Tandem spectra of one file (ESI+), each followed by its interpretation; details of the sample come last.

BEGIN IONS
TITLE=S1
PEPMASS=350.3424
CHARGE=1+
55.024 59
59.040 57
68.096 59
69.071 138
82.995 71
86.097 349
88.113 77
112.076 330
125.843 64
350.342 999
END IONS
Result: C23H44NO+; most likely C23H43NO as [M+H]+. No structure assigned. (p = 0.94). Retention 975 s.
Annotated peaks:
m/z 69.071 C5H9+
m/z 86.097 C5H12N+
m/z 88.113 C5H14N+
m/z 112.076 C6H10NO+
m/z 350.342 precursor

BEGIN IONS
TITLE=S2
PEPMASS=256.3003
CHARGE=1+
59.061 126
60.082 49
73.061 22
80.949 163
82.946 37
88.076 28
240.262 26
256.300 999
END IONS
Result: Ion formula C17H38N+; adduct and structure open. Retention 979 s.

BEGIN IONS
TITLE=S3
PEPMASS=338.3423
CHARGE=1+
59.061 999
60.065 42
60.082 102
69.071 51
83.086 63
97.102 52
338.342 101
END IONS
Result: Best ion formula, uncertain: C22H44NO+. The call may need more than this one scan. Some main peaks are unassigned, so the spectrum may be mixed. Retention 980 s.

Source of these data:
Organism: Homo sapiens
Material: plasma
Extract: chloroform/methanol (2:1)
Method: positive mode (ESI+)
Title: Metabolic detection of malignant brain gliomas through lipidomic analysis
